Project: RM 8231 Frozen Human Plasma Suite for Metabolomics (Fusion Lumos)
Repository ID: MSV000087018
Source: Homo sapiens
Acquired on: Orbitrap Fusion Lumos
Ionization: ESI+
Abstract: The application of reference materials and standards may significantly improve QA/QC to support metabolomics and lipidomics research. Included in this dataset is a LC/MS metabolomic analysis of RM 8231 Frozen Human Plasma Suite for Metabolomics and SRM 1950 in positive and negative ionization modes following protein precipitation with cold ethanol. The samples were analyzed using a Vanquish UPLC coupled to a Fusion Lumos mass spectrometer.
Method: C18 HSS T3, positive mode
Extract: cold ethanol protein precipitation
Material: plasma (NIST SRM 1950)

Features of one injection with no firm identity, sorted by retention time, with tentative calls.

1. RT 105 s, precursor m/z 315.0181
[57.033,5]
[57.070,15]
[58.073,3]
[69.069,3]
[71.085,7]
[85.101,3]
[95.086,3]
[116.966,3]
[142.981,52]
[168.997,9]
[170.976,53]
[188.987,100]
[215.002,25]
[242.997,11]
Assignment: Reads as inorganic or metal-containing ion. A better scan would help confirm this.

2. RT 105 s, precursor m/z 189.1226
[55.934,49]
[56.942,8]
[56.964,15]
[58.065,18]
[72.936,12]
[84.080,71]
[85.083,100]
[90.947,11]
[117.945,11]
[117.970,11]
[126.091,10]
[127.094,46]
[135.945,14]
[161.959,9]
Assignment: C8H17N2O3+; most likely C8H16N2O3 as [M+H]+. No structure assigned. Much of the strong signal is not assigned to this ion.

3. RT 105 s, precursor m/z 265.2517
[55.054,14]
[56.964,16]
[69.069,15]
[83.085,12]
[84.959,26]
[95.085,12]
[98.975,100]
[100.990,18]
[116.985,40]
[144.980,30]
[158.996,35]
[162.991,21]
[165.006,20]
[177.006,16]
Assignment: Ion formula C18H33O+; adduct and structure open. Much of the strong signal is not assigned to this ion.

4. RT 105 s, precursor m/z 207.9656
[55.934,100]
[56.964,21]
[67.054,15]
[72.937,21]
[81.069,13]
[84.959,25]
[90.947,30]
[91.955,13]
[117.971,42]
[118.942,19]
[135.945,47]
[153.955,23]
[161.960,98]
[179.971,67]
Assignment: Reads as inorganic or metal-containing ion.

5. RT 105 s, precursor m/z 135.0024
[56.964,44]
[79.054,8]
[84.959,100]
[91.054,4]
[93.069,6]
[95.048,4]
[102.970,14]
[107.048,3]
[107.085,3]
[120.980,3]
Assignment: No confident formula. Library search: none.

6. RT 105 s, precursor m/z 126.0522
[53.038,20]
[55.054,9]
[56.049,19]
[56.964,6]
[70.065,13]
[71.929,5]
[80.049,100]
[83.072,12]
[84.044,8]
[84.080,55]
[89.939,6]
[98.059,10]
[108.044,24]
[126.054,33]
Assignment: C6H8NO2+; most likely C6H7NO2 as [M+H]+. No structure assigned.
Fragment ions: m/z 53.038 C4H5+ (C2H3NO2 lost); m/z 55.054 C4H7+ (C2HNO2 lost); m/z 56.049 C3H6N+ (C3H2O2 lost); m/z 70.065 C4H8N+ (C2O2 lost); m/z 80.049 C5H6N+ (CH2O2 lost); m/z 84.044 C4H6NO+ (C2H2O lost); m/z 98.059 C5H8NO+ (CO lost); m/z 108.044 C6H6NO+ (H2O lost); m/z 126.054 C6H8NO2+ (precursor)

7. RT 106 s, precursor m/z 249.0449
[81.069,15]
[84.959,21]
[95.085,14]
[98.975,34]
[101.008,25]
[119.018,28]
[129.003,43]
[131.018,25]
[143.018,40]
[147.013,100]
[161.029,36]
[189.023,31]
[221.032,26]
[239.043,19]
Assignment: Neutral losses: C2H4O2 to 189.023. No confident formula. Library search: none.

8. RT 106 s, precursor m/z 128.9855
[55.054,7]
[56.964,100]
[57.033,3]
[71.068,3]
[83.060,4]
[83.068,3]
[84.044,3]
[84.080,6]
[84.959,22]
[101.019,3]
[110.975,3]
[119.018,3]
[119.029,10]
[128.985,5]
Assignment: Reads as metal adduct ion.

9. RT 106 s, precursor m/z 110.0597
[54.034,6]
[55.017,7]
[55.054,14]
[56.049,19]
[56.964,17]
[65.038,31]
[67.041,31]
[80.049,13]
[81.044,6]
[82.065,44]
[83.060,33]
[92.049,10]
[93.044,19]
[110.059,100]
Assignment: C6H8NO+; most likely C6H7NO as [M+H]+. No structure assigned.
Fragment ions: m/z 54.034 C3H4N+ (C3H4O lost); m/z 55.017 C3H3O+ (C3H5N lost); m/z 55.054 C4H7+ (C2HNO lost); m/z 56.049 C3H6N+ (C3H2O lost); m/z 65.038 C5H5+ (CH3NO lost); m/z 80.049 C5H6N+ (CH2O lost); m/z 82.065 C5H8N+ (CO lost); m/z 92.049 C6H6N+ (H2O lost); m/z 110.059 C6H8NO+ (precursor)

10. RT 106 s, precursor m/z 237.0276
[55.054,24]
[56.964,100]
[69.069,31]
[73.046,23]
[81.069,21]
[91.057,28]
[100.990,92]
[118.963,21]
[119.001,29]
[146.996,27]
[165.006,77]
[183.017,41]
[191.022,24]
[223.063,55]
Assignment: Neutral losses: CH2O2 to 191.022, C6H12O6 to 56.964. Low-mass fragments fit 55.054 C4H7+. No confident formula. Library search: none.

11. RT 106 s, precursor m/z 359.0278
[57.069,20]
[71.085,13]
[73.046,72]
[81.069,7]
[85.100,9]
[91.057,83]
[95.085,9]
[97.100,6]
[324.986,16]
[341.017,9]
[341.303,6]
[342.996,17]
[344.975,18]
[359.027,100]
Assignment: Low-mass fragments fit 97.100 C7H13+, 95.085 C7H11+, 85.100 C6H13+, 81.069 C6H9+, 71.085 C5H11+, 57.069 C4H9+. No confident formula. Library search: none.

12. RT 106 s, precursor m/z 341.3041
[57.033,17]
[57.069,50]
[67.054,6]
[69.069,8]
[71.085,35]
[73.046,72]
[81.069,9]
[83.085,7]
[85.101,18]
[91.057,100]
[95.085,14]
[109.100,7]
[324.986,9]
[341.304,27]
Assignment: Ion formula C21H41O3+; adduct and structure open. Much of the strong signal is not assigned to this ion.

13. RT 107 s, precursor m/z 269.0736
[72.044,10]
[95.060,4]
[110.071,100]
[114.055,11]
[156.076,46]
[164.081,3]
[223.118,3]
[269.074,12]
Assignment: Ion formula C9H14N2NaO6+; adduct and structure open. Another ion of the same compound would help confirm this.

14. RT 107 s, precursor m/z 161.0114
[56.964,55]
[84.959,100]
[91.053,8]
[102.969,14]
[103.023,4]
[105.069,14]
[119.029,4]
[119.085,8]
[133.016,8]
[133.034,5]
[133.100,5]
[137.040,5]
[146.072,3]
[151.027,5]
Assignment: Reads as metal adduct ion.

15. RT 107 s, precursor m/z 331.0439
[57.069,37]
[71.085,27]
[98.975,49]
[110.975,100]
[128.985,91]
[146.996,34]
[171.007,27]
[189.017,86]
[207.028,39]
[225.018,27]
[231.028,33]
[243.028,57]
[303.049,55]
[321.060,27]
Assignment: Neutral losses: CO to 303.049. Low-mass fragments fit 71.085 C5H11+, 57.069 C4H9+. No confident formula. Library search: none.

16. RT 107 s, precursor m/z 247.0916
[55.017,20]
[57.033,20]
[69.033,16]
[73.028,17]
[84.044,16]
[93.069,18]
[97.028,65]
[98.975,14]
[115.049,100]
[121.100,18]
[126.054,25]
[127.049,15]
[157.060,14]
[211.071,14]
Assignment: Likely 5,6-Dihydrouridine, O=C1CCN(C2OC(CO)C(O)C2O)C(=O)N1 (C9H14N2O6, [M+H]+).
Ranked candidates for C9H14N2O6 [M+H]+: 5,6-Dihydrouridine, O=C1CCN(C2OC(CO)C(O)C2O)C(=O)N1: 0.76; not listed: 0.24
Fragment ions: m/z 55.017 C3H3O+; m/z 57.033 C3H5O+; m/z 69.033 C4H5O+; m/z 73.028 C3H5O2+; m/z 84.044 C4H6NO+; m/z 93.069 C7H9+; m/z 97.028 C5H5O2+; m/z 115.049 C4H7N2O2+ (*N1CCC(=O)NC1=O); m/z 126.054 C6H8NO2+; m/z 127.049 C5H7N2O2+; m/z 157.060 C6H9N2O3+ (C3H6O3 lost); m/z 211.071 C9H11N2O4+ (2 H2O lost)

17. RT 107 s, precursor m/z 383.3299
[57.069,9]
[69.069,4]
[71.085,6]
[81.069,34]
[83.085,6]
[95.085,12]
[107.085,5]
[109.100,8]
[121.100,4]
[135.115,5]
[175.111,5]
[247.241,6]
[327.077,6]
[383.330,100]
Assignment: [M+H]+ of C27H42O; a weak lead is 3,5-cholestadien-7-one, CC(C)CCCC(C)C1CCC2C3C(=O)C=C4C=CCCC4(C)C3CCC12C or something close to it. Likely class: Steroids and steroid derivatives.
Ranked candidates for C27H42O [M+H]+: 3,5-cholestadien-7-one, CC(C)CCCC(C)C1CCC2C3C(=O)C=C4C=CCCC4(C)C3CCC12C: 0.41; CC(C)CCCC(C)C1CCC2C3=CC=C4CC(=O)CCC4(C)C3CCC21C: 0.20; CC(C)CCCC(C)C1CCC2C3=CC(=O)C4CC=CCC4(C)C3CCC21C: 0.06; not listed: 0.33
Fragment ions: m/z 57.069 C4H9+; m/z 69.069 C5H9+; m/z 71.085 C5H11+; m/z 81.069 C6H9+; m/z 83.085 C6H11+; m/z 95.085 C7H11+; m/z 107.085 C8H11+; m/z 109.100 C8H13+; m/z 121.100 C9H13+; m/z 135.115 C10H15+; m/z 175.111 C12H15O+; m/z 383.330 C27H43O+ (precursor)

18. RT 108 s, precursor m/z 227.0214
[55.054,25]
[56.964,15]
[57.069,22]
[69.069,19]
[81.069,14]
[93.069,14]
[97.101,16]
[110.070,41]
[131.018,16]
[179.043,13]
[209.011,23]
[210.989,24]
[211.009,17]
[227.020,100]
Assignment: Neutral losses: H2O to 209.011. Low-mass fragments fit 69.069 C5H9+, 57.069 C4H9+, 55.054 C4H7+. No confident formula. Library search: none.

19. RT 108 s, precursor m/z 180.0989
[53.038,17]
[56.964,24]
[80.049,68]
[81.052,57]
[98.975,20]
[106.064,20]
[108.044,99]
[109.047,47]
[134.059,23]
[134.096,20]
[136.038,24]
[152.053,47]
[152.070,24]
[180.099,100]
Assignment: Tentative composition C8H15NNaO2+. Another ion of the same compound would help confirm this.

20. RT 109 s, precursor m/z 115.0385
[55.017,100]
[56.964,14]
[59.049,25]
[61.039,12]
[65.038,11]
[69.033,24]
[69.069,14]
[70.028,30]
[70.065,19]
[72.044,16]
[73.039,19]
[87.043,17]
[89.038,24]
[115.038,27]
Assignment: Neutral losses: CO to 87.043, CH2O2 to 69.033, C2H4O2 to 55.017. Low-mass fragments fit 87.043 C4H7O2+, 73.039 C2H5N2O+, 70.028 C3H4NO+, 69.033 C4H5O+, 65.038 C5H5+, 59.049 C3H7O+, 55.017 C3H3O+. No confident formula. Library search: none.

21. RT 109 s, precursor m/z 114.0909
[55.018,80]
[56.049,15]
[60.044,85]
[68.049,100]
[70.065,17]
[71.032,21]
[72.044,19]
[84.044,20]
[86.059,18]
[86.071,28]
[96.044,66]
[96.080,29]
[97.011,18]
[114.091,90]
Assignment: C6H12NO+; most likely C6H11NO as [M+H]+. No structure assigned.
Fragment ions: m/z 55.018 C3H3O+ (C3H9N lost); m/z 56.049 C3H6N+ (C3H6O lost); m/z 60.044 C2H6NO+ (C4H6 lost); m/z 68.049 C4H6N+ (C2H6O lost); m/z 70.065 C4H8N+ (C2H4O lost); m/z 72.044 C3H6NO+ (C3H6 lost); m/z 84.044 C4H6NO+ (C2H6 lost); m/z 86.059 C4H8NO+ (C2H4 lost); m/z 96.080 C6H10N+ (H2O lost); m/z 114.091 C6H12NO+ (precursor)

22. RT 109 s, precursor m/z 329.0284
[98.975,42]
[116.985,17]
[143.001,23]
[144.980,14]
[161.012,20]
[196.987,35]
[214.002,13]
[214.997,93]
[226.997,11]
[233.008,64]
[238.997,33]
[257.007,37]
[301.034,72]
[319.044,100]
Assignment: Reads as metal adduct ion.

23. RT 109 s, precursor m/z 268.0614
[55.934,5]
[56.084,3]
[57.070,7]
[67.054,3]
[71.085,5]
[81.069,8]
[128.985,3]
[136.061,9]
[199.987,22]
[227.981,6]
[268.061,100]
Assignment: Low-mass fragments fit 136.061 C5H6N5+, 81.069 C6H9+, 71.085 C5H11+, 67.054 C5H7+, 57.070 C4H9+. Possible markers: 136.061 (protonated adenine). No confident formula. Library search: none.

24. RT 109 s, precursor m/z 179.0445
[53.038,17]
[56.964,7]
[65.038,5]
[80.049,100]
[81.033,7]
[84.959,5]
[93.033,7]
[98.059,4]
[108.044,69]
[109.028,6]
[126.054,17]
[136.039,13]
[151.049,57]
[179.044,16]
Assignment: Tentative composition C8H7N2O3+.
Ranked candidates for C8H8N2O4 [M+H-H2O]+: 4-(2,4-dioxo-1H-pyrimidin-5-yl)but-3-enoic acid, O=C(O)CC=Cc1c[nH]c(=O)[nH]c1=O: 0.10; not listed: 0.90
Fragment ions: m/z 53.038 C4H5+; m/z 65.038 C5H5+; m/z 80.049 C5H6N+ (C3HNO3 lost); m/z 81.033 C5H5O+ (C3H2N2O2 lost); m/z 93.033 C6H5O+ (C2H2N2O2 lost); m/z 108.044 C6H6NO+ (C2HNO2 lost); m/z 109.028 C6H5O2+ (C2H2N2O lost); m/z 136.039 C7H6NO2+ (HNCO lost); m/z 151.049 C7H7N2O2+ (CO lost); m/z 179.044 C8H7N2O3+ (precursor)

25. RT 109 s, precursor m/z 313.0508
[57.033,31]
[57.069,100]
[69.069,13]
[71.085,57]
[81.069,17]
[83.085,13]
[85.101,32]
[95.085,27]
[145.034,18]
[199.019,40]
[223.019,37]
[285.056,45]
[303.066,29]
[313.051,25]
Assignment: Tentative composition C12H14ClN4O2S+. This spectrum alone may not be enough to confirm it.
Ranked candidates for C12H13ClN4O2S [M+H]+: Cc1cc(C)nc(NS(=O)(=O)c2ccc(N)c(Cl)c2)n1: 0.39; Cc1cc(C)nc(NS(=O)(=O)c2ccc(N)cc2Cl)n1: 0.03; not listed: 0.58
Fragment ions: m/z 57.033 C3H5O+; m/z 57.069 C4H9+; m/z 69.069 C5H9+; m/z 71.085 C5H11+; m/z 81.069 C6H9+; m/z 83.085 C6H11+; m/z 95.085 C7H11+; m/z 285.056 C11H14ClN4OS+ (CO lost); m/z 313.051 C12H14ClN4O2S+ (precursor)

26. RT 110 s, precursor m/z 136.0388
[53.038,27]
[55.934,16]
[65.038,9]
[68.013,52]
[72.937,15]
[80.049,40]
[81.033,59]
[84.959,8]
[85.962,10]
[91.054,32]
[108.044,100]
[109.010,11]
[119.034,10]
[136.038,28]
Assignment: Tentative composition C7H6NO2+.
Fragment ions: m/z 53.038 C4H5+ (C3HNO2 lost); m/z 65.038 C5H5+ (C2HNO2 lost); m/z 68.013 C3H2NO+ (C4H4O lost); m/z 80.049 C5H6N+ (C2O2 lost); m/z 81.033 C5H5O+ (C2HNO lost); m/z 108.044 C6H6NO+ (CO lost); m/z 136.038 C7H6NO2+ (precursor)

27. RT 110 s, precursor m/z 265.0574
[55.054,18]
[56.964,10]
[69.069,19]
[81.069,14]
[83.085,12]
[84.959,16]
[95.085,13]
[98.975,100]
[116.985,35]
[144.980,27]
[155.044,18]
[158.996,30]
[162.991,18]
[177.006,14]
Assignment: Low-mass fragments fit 155.044 C6H7N2O3+, 83.085 C6H11+, 81.069 C6H9+, 69.069 C5H9+, 55.054 C4H7+. No confident formula. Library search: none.

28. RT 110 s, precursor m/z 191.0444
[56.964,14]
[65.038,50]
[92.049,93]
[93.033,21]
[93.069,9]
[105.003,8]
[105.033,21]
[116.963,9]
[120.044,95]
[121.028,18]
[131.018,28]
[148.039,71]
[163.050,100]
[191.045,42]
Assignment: Tentative composition C9H7N2O3+.
Fragment ions: m/z 65.038 C5H5+; m/z 92.049 C6H6N+ (C3HNO3 lost); m/z 93.033 C6H5O+ (C3H2N2O2 lost); m/z 105.033 C7H5O+ (C2H2N2O2 lost); m/z 120.044 C7H6NO+ (C2HNO2 lost); m/z 121.028 C7H5O2+ (C2H2N2O lost); m/z 148.039 C8H6NO2+ (HNCO lost); m/z 163.050 C8H7N2O2+ (CO lost); m/z 191.045 C9H7N2O3+ (precursor)

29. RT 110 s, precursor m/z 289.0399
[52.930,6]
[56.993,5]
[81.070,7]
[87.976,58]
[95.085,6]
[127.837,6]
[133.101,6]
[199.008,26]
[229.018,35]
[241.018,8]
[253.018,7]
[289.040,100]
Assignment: Neutral losses: 2 H2O to 253.018, C2H4O2 to 229.018. Low-mass fragments fit 81.070 C6H9+. No confident formula. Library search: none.
